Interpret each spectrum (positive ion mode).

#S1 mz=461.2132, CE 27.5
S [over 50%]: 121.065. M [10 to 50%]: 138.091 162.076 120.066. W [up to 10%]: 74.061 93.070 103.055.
Ranked ion formulas (unconfirmed): C20H33N2O10+, score 0.67. If C20H33N2O10+: peaks explained: 162.076 C6H12NO4+, 138.091 C8H12NO+, 121.065 C8H9O+, 120.066 C4H10NO3+, 103.055 C8H7+, 93.070 C7H9+, 74.061 C3H8NO+. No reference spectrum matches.

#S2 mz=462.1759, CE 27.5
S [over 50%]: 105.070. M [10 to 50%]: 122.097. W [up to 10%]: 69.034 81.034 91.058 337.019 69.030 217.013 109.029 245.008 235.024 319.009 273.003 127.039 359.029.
Small ions: 122.097 C8H12N+, 105.070 C8H9+. No confident formula. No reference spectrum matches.

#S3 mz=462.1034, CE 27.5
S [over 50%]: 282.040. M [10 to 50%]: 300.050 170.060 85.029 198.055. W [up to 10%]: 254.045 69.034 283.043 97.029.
Best ion formula, uncertain: C21H20NO11+. Estimated probability 0.79.
Fragment ions: 69.034 = C4H5O+; 85.029 = C4H5O2+; 97.029 = C5H5O2+; 170.060 = C11H8NO+; 198.055 = C12H8NO2+; 254.045 = C14H8NO4+; 282.040 = C15H8NO5+; 300.050 = C15H10NO6+

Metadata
Species named by the depositors: Persicaria chinensis
Mass spectrometer: Q Exactive
Dataset: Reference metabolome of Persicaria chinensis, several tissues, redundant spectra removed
